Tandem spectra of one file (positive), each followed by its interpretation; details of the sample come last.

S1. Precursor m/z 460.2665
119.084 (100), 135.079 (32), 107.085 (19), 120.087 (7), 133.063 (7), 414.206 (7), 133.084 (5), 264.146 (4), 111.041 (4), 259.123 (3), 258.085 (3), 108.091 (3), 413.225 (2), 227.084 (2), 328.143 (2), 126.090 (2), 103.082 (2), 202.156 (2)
Tentative composition C26H38NO6+. Retention time: 6.2 min. Energy setting: 34.
Annotated peaks: 135.079 C9H11O+; 133.063 C9H9O+; 119.084 C9H11+; 107.085 C8H11+

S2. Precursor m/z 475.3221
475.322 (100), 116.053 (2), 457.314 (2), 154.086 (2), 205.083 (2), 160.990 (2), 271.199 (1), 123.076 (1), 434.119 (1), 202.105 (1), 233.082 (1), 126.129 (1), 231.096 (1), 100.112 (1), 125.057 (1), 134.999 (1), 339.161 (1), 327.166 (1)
The ion is C24H44N4NaO4+. Class: Lactams. Another ion of the same compound would help confirm this. Retention time: 6.1 min. Energy setting: 36.
Annotated peaks: 475.322 C24H44N4NaO4+ precursor; 457.314 C24H42N4NaO3+ (H2O lost); 271.199 C14H27N2O3+; 231.096 C10H14N3NaO2+•; 205.083 C10H14NaO3+; 154.086 C8H12NO2+; 125.057 C5H10NaO2+; 123.076 C3H11N2O3+; 100.112 C6H14N+

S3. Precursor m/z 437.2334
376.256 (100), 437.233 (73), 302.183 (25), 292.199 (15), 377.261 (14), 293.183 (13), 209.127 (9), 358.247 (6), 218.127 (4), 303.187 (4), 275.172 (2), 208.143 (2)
Tentative composition C18H38NaO10+. Another ion of the same compound would help confirm this. Retention time: 6.0 min. Energy setting: 33.

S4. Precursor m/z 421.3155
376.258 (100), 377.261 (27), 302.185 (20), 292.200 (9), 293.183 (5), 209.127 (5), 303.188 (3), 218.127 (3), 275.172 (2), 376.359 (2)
Precursor loses C2H7N to 376.258. Ranked ion formulas (unconfirmed): C23H41N4O3+ (71% of fragment height). If right, neutral C23H40N4O3, [M+H]+. If C23H41N4O3+: assigned ions: 376.258 C21H34N3O3+, 293.183 C16H25N2O3+, 292.200 C16H26N3O2+, 209.127 C11H17N2O2+. Retention time: 5.9 min. Energy setting: 31.

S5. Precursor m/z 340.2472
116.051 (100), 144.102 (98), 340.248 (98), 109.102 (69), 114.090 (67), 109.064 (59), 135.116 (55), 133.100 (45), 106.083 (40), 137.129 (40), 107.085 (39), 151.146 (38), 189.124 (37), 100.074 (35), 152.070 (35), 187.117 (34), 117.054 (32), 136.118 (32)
Fragments with one fitting formula: 152.070 C8H10NO2+, 144.102 C7H14NO2+, 135.116 C10H15+, 133.100 C10H13+, 107.085 C8H11+. Retention time: 6.2 min. Energy setting: 25.

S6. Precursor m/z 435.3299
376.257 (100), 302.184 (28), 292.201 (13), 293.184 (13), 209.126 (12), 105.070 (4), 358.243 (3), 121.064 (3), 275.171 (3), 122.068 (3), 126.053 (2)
Precursor loses C3H9N to 376.257. Ranked ion formulas (unconfirmed): C24H43N4O3+ (72% of fragment height). Retention time: 5.9 min. Energy setting: 32.

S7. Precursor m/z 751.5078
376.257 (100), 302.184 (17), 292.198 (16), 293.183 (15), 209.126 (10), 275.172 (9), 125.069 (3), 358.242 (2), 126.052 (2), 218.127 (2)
Tentative composition C42H67N6O6+. Class: Benzene and substituted derivatives. Retention time: 5.8 min. Energy setting: 58.
Annotated peaks: 376.257 C21H34N3O3+; 302.184 C17H24N3O2+

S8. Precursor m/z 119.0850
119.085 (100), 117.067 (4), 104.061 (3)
The ion is C9H11+. This scan alone may not settle the call. Retention time: 6.3 min. Energy setting: 7.

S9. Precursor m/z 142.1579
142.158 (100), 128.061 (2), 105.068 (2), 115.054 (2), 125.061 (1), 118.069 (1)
Tentative composition C9H20N+. Retention time: 6.1 min. Energy setting: 9.

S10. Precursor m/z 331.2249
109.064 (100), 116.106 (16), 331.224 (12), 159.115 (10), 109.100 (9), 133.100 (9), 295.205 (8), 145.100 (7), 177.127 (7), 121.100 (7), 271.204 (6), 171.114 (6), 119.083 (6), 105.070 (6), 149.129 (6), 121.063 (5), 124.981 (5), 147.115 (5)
[M+H]+ of C21H30O3; best candidate, uncertain: hydroxyprogesterone, CC(=O)C1(O)CCC2C3CCC4=CC(=O)CCC4(C)C3CCC21C. Class: Steroids and steroid derivatives. Retention time: 5.8 min. Energy setting: 24.
Annotated peaks: 331.224 C21H31O3+ precursor; 295.205 C21H27O+ (2 H2O lost); 271.204 C19H27O+ (C2H4O2 lost); 177.127 C12H17O+; 159.115 C12H15+; 145.100 C11H13+; 133.100 C10H13+; 121.100 C9H13+; 109.100 C8H13+; 109.064 C7H9O+; 105.070 C8H9+
Ranked candidates for C21H30O3 [M+H]+: hydroxyprogesterone, CC(=O)C1(O)CCC2C3CCC4=CC(=O)CCC4(C)C3CCC21C: 0.54; 16alpha-hydroxyprogesterone, CC(=O)C1C(O)CC2C3CCC4=CC(=O)CCC4(C)C3CCC21C: 0.11; CC(=O)C1CCC2(O)C3CCC4=CC(=O)CCC4(C)C3CCC12C: 0.05; CC(=O)C1(O)CC(C)C2C3CCC4=CC(=O)CCC4C3CCC21C: 0.05; 15beta-Hydroxyprogesterone, CC(=O)C1CC(O)C2C3CCC4=CC(=O)CCC4(C)C3CCC12C: 0.03; none of these: 0.22

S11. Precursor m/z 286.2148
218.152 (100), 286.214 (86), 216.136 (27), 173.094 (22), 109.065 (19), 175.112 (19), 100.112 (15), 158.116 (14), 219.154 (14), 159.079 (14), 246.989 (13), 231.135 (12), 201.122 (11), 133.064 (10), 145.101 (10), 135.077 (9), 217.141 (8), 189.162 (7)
Tentative composition C19H28NO+. Retention time: 6.1 min. Energy setting: 20.
Annotated peaks: 286.214 C19H28NO+ precursor; 218.152 C14H20NO+ (C5H8 lost); 216.136 C14H18NO+ (C5H10 lost); 189.162 C14H21+ (C5H7NO lost); 175.112 C12H15O+; 173.094 C12H13O+; 159.079 C11H11O+; 145.101 C11H13+; 133.064 C9H9O+; 109.065 C7H9O+; 100.112 C6H14N+
Ranked candidates for C19H27NO [M+H]+: Pentazocine, CC(C)=CCN1CCC2(C)c3cc(O)ccc3CC1C2C: 0.34; CC(C)=CCN1C2CCCC(c3cccc(O)c3)(C2)C1C: 0.15; CC(C)=CCN1CCC2(C)c3cc(O)ccc3CCC2C1: 0.05; none of these: 0.46

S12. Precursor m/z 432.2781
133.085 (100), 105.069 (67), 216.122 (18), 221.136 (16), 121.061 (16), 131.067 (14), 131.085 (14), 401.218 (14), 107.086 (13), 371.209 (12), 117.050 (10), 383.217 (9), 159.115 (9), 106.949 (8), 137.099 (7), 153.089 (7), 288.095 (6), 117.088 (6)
Likely Nonaethylene glycol, OCCOCCOCCOCCOCCOCCOCCOCCOCCO (C18H38O10, [M+NH4]+). Another ion of the same compound would help confirm this. Retention time: 6.0 min. Energy setting: 32.
Annotated peaks: 221.136 C10H21O5+ from *CCOCCOCCOCCOCCO; 216.122 C10H18NO4+; 159.115 C12H15+; 133.085 C6H13O3+ from *CCOCCOCCO; 131.085 C10H11+; 105.069 C8H9+

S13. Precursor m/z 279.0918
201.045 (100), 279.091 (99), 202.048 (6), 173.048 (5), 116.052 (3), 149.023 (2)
C18H16OP+; most likely C18H15OP as [M+H]+. No structure assigned. Class: Benzene and substituted derivatives. This scan alone may not settle the call. Retention time: 6.0 min. Energy setting: 20.
Annotated peaks: 279.091 C18H16OP+ precursor; 201.045 C12H10OP+ (C6H6 lost)
Ranked candidates for C18H15OP [M+H]+: Triphenylphosphine oxide, O=P(c1ccccc1)(c1ccccc1)c1ccccc1: 0.10; none of these: 0.90

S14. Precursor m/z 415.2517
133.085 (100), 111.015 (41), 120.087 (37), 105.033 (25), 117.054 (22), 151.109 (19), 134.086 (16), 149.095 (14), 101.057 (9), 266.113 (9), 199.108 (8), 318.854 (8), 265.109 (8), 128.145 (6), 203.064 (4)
Likely Nonaethylene glycol, OCCOCCOCCOCCOCCOCCOCCOCCOCCO (C18H38O10, [M+H]+). Retention time: 6.0 min. Energy setting: 31.
Annotated peaks: 149.095 C10H13O+; 133.085 C6H13O3+ from *CCOCCOCCO; 117.054 C5H9O3+; 105.033 C7H5O+
Ranked candidates for C18H38O10 [M+H]+: Nonaethylene glycol, OCCOCCOCCOCCOCCOCCOCCOCCOCCO: 0.81; none of these: 0.19

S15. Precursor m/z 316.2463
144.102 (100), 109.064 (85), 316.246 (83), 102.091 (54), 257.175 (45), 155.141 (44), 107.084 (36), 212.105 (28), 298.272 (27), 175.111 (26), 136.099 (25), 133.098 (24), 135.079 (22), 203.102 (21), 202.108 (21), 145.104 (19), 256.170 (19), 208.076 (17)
Tentative composition C17H34NO4+. This scan alone may not settle the call. Retention time: 6.0 min. Energy setting: 23.

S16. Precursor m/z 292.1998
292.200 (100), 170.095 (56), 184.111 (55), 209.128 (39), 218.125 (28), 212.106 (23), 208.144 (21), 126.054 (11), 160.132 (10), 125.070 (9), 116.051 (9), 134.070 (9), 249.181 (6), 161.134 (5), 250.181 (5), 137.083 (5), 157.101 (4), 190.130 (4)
The ion is C16H26N3O2+. Possibly formed in the source. Retention time: 6.0 min. Energy setting: 21.

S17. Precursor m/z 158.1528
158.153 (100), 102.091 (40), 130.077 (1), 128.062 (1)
C9H20NO+; most likely C9H19NO as [M+H]+. No structure assigned. Retention time: 5.8 min. Energy setting: 10.
Annotated peaks: 158.153 C9H20NO+ precursor; 102.091 C5H12NO+ (C4H8 lost)

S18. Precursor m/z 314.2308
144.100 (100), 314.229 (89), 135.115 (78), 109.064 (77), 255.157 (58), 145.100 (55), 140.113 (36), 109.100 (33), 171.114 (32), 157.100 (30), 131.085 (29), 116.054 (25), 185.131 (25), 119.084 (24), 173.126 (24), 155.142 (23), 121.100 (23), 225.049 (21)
The ion is C17H32NO4+. Class: Fatty Acyls. This scan alone may not settle the call. Retention time: 6.0 min. Energy setting: 23.
Annotated peaks: 314.229 C17H32NO4+ precursor; 255.157 C14H23O4+ (C3H9N lost); 185.131 C14H17+; 157.100 C12H13+; 155.142 C10H19O+; 145.100 C11H13+; 135.115 C10H15+; 131.085 C10H11+; 121.100 C9H13+; 119.084 C9H11+; 109.100 C8H13+; 109.064 C7H9O+

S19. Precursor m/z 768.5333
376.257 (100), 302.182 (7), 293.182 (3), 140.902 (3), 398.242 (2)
[2M+NH4]+ of C21H33N3O3; best candidate, uncertain: CC(C)(C)C(=O)Nc1cc(NC(=O)C(C)(C)C)cc(NC(=O)C(C)(C)C)c1. Class: Benzene and substituted derivatives. Another ion of the same compound would help confirm this. Retention time: 5.9 min. Energy setting: 59.
Annotated peaks: 376.257 C21H34N3O3+

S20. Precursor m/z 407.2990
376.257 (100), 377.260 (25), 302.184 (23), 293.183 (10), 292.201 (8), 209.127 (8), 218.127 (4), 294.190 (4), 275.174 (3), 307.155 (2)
Precursor loses CH5N to 376.257. Ranked ion formulas (unconfirmed): C22H39N4O3+ (73% of fragment height). If right, neutral C22H38N4O3, [M+H]+. If C22H39N4O3+: fragments: 376.257 C21H34N3O3+, 293.183 C16H25N2O3+, 292.201 C16H26N3O2+, 218.127 C12H16N3O+, 209.127 C11H17N2O2+. Retention time: 5.9 min. Energy setting: 30.

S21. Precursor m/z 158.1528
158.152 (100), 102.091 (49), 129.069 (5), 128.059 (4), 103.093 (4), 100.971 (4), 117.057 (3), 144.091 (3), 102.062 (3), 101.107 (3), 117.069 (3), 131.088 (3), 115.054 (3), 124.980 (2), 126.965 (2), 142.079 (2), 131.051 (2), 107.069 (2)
C9H20NO+; most likely C9H19NO as [M+H]+. No structure assigned. This scan alone may not settle the call. Retention time: 6.4 min. Energy setting: 10.
Annotated peaks: 158.152 C9H20NO+ precursor; 102.091 C5H12NO+ (C4H8 lost)

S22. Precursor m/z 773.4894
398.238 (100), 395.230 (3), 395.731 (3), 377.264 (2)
Tentative composition C42H66N6NaO6+. Another ion of the same compound would help confirm this. Retention time: 5.9 min. Energy setting: 59.

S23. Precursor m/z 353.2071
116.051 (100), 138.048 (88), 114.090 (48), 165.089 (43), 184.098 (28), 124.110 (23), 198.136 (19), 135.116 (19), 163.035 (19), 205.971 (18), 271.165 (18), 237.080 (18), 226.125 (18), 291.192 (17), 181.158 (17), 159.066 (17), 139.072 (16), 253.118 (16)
The ion is C21H30NaO3+. Another ion of the same compound would help confirm this. Some main peaks are unassigned, so the spectrum may be mixed. Retention time: 6.2 min. Energy setting: 26.

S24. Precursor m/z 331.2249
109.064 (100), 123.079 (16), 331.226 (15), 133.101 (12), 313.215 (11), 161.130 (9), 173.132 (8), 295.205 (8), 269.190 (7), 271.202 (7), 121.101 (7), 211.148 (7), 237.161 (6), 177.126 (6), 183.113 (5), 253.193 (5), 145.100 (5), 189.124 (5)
[M+H]+ of C21H30O3; best candidate, uncertain: hydroxyprogesterone, CC(=O)C1(O)CCC2C3CCC4=CC(=O)CCC4(C)C3CCC21C. Class: Steroids and steroid derivatives. Retention time: 6.2 min. Energy setting: 24.
Annotated peaks: 331.226 C21H31O3+ precursor; 313.215 C21H29O2+ (H2O lost); 295.205 C21H27O+ (2 H2O lost); 269.190 C19H25O+ (C2H6O2 lost); 253.193 C19H25+ (C2H6O3 lost); 211.148 C16H19+; 177.126 C12H17O+; 173.132 C13H17+; 145.100 C11H13+; 133.101 C10H13+; 123.079 C8H11O+; 121.101 C9H13+; 109.064 C7H9O+
Ranked candidates for C21H30O3 [M+H]+: hydroxyprogesterone, CC(=O)C1(O)CCC2C3CCC4=CC(=O)CCC4(C)C3CCC21C: 0.55; 16alpha-hydroxyprogesterone, CC(=O)C1C(O)CC2C3CCC4=CC(=O)CCC4(C)C3CCC21C: 0.11; CC(=O)C1CCC2(O)C3CCC4=CC(=O)CCC4(C)C3CCC12C: 0.05; CC(=O)C1(O)CC(C)C2C3CCC4=CC(=O)CCC4C3CCC21C: 0.05; 15beta-Hydroxyprogesterone, CC(=O)C1CC(O)C2C3CCC4=CC(=O)CCC4(C)C3CCC12C: 0.03; none of these: 0.21

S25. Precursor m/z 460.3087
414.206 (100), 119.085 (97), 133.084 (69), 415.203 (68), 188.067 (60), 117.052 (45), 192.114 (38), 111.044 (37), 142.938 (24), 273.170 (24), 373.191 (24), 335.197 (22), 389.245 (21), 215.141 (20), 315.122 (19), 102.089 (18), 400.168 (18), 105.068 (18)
Fragments with one fitting formula: 119.085 C9H11+, 111.044 C6H7O2+. Retention time: 6.0 min. Energy setting: 34.

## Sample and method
Organism: Homo sapiens
MS platform: Agilent 6550 QTOF
Clinical group: unexplained infertility
Method: RPLC positive mode
Material: follicular fluid
This injection: sample source: Follicular fluid; fertility status: UI
Title: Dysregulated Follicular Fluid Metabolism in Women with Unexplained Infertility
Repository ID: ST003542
